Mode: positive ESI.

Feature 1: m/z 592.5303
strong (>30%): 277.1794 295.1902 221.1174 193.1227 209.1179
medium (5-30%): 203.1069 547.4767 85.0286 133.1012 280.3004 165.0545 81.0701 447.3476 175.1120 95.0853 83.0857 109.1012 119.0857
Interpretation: Ion formula probably C37H70NO4+. RT 6.6 min.
Peak assignments: 81.0701 C6H9+ | 83.0857 C6H11+ | 85.0286 C4H5O2+ | 95.0853 C7H11+ | 109.1012 C8H13+ | 119.0857 C9H11+ | 133.1012 C10H13+ | 165.0545 C9H9O3+ | 175.1120 C12H15O+ | 193.1227 C12H17O2+ | 203.1069 C13H15O2+ | 209.1179 C12H17O3+ | 221.1174 C13H17O3+ | 277.1794 C17H25O3+ | 280.3004 C19H38N+ | 295.1902 C17H27O4+ | 547.4767 C35H63O4+ loss of C2H7N

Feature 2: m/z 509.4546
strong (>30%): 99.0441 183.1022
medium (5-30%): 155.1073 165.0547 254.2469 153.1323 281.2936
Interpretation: Formula candidates: C32H61O4+ (77% of fragment height). RT 6.6 min.

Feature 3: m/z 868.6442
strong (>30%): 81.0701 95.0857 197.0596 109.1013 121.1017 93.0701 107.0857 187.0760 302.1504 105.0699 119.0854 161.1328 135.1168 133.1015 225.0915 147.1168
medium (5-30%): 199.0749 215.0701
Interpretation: Low-mass fragments fit 161.1328 C12H17+, 133.1015 C10H13+, 121.1017 C9H13+, 109.1013 C8H13+, 107.0857 C8H11+, 95.0857 C7H11+, 93.0701 C7H9+, 81.0701 C6H9+. RT 6.6 min.

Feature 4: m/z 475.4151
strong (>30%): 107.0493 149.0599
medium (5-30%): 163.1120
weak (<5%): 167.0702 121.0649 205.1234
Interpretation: [M+H]+ of C31H54O3; a weak lead is octadecyl 3-(3-tert-butyl-4-hydroxyphenyl)propanoate, CCCCCCCCCCCCCCCCCCOC(=O)CCc1ccc(O)c(C(C)(C)C)c1 or something close to it. Class: Fatty Acyls. RT 6.7 min.
Peak assignments: 107.0493 C7H7O+ | 149.0599 C9H9O2+ | 163.1120 C11H15O+ | 167.0702 C9H11O3+
Ranked candidates for C31H54O3 [M+H]+: 41% octadecyl 3-(3-tert-butyl-4-hydroxyphenyl)propanoate, CCCCCCCCCCCCCCCCCCOC(=O)CCc1ccc(O)c(C(C)(C)C)c1 | 4% tetradecyl 3-(3,5-ditert-butyl-4-hydroxyphenyl)propanoate, CCCCCCCCCCCCCCOC(=O)CCc1cc(C(C)(C)C)c(O)c(C(C)(C)C)c1 | 55% none of these

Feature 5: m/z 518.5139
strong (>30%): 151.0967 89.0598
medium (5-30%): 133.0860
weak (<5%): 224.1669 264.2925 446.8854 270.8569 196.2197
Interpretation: C31H68NO4+; most likely C31H64O4 as [M+NH4]+. No structure assigned. RT 6.7 min.
Peak assignments: 151.0967 C6H15O4+
Ranked candidates for C31H64O4 [M+NH4]+: 39% 2-[2-(2-pentacosoxyethoxy)ethoxy]ethanol, CCCCCCCCCCCCCCCCCCCCCCCCCOCCOCCOCCO | 19% 1-[2-[2-(2-dodecoxyethoxy)ethoxy]ethoxy]tridecane, CCCCCCCCCCCCCOCCOCCOCCOCCCCCCCCCCCC | 42% none of these

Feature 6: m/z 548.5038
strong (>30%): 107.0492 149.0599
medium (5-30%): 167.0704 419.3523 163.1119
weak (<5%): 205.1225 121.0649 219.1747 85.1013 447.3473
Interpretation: [M+NH4]+ of C35H62O3; a weak lead is Irganox 1076, CCCCCCCCCCCCCCCCCCOC(=O)CCc1cc(C(C)(C)C)c(O)c(C(C)(C)C)c1 or something close to it. Class: Fatty Acyls. RT 6.7 min.
Peak assignments: 107.0492 C7H7O+ | 149.0599 C9H9O2+ | 163.1119 C11H15O+ | 167.0704 C9H11O3+ | 419.3523 C27H47O3+
Ranked candidates for C35H62O3 [M+NH4]+: 68% Irganox 1076, CCCCCCCCCCCCCCCCCCOC(=O)CCc1cc(C(C)(C)C)c(O)c(C(C)(C)C)c1 | 32% none of these

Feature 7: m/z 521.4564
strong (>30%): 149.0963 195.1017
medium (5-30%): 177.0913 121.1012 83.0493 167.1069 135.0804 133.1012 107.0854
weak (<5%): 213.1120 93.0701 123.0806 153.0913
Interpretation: Ion formula probably C33H61O4+. RT 6.8 min.
Peak assignments: 83.0493 C5H7O+ | 107.0854 C8H11+ | 121.1012 C9H13+ | 133.1012 C10H13+ | 135.0804 C9H11O+ | 149.0963 C10H13O+ | 167.1069 C10H15O2+ | 177.0913 C11H13O2+ | 195.1017 C11H15O3+ | 213.1120 C11H17O4+

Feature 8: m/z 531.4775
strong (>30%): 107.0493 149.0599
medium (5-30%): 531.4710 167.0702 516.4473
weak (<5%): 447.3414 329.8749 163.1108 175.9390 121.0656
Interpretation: Likely Irganox 1076, CCCCCCCCCCCCCCCCCCOC(=O)CCc1cc(C(C)(C)C)c(O)c(C(C)(C)C)c1 or a close isomer (C35H62O3, [M+H]+). RT 6.8 min.
Peak assignments: 107.0493 C7H7O+ | 149.0599 C9H9O2+ | 163.1108 C11H15O+ | 167.0702 C9H11O3+
Ranked candidates for C35H62O3 [M+H]+: 75% Irganox 1076, CCCCCCCCCCCCCCCCCCOC(=O)CCc1cc(C(C)(C)C)c(O)c(C(C)(C)C)c1 | 4% octadecyl 3-[3,5-di(butan-2-yl)-4-hydroxyphenyl]propanoate, CCCCCCCCCCCCCCCCCCOC(=O)CCc1cc(C(C)CC)c(O)c(C(C)CC)c1 | 21% none of these

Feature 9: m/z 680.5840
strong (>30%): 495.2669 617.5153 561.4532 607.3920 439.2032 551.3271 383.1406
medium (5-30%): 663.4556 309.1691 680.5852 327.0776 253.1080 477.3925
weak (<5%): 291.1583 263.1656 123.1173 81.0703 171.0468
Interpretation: Ion formula probably C41H78NO6+. Much of the strong signal is not assigned to this ion. RT 6.8 min.

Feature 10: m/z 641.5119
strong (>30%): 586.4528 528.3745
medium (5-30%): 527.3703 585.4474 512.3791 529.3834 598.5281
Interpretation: C39H70NaO5+; most likely C39H70O5 as [M+Na]+. No structure assigned. Another ion of the same compound would help confirm this. RT 6.8 min.
Peak assignments: 527.3703 C31H52NaO5+ | 529.3834 C31H54NaO5+ | 585.4474 C35H62NaO5+ loss of C4H8

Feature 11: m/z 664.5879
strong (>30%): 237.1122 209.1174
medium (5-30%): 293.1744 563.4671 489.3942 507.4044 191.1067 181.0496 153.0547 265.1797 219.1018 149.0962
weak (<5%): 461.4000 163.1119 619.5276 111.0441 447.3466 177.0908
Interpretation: Formula candidates: C41H78NO5+ (89% of fragment height). If right, neutral C41H74O5, [M+NH4]+. Under C41H78NO5+: peaks explained: 563.4671 C35H63O5+, 507.4044 C31H55O5+, 293.1744 C17H25O4+, 265.1797 C16H25O3+, 237.1122 C13H17O4+, 219.1018 C13H15O3+, 209.1174 C12H17O3+, 191.1067 C12H15O2+, 181.0496 C9H9O4+, 153.0547 C8H9O3+, 149.0962 C10H13O+. RT 6.8 min.

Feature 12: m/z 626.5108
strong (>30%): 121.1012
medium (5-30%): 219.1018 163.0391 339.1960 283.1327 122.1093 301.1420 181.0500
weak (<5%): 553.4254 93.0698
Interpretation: Ion formula probably C40H68NO4+. RT 6.9 min.
Peak assignments: 121.1012 C9H13+ | 163.0391 C9H7O3+ | 181.0500 C9H9O4+ | 219.1018 C13H15O3+ | 283.1327 C18H19O3+ | 301.1420 C18H21O4+ | 339.1960 C22H27O3+

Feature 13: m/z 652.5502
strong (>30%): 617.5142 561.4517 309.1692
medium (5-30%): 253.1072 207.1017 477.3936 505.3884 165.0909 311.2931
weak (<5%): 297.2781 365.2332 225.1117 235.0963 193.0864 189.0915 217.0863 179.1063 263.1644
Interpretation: C39H74NO6+; most likely C39H70O6 as [M+NH4]+. No structure assigned. A better scan would help confirm this. RT 6.9 min.
Peak assignments: 165.0909 C10H13O2+ | 207.1017 C12H15O3+ | 225.1117 C12H17O4+ | 235.0963 C13H15O4+ | 253.1072 C13H17O5+ | 297.2781 C19H37O2+ | 309.1692 C17H25O5+ | 311.2931 C20H39O2+ | 477.3936 C30H53O4+ | 617.5142 C39H69O5+ loss of H2O + NH3

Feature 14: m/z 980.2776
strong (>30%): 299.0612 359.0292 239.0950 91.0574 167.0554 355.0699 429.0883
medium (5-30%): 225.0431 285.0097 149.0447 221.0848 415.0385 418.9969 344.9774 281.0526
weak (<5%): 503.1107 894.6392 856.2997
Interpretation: Likely siloxane background ion. RT 6.9 min.

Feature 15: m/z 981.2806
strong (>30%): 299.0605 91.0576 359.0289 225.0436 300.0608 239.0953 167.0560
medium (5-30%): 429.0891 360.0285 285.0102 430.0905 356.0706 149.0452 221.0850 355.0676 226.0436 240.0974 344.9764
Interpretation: Likely siloxane background ion. RT 6.9 min.

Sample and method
MS platform: Q-Exactive
Study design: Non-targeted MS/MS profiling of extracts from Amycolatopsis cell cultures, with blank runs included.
Method: Q-Exactive LC-MS/MS
Run type: blank
Dataset: Amycolatopsis Extracts
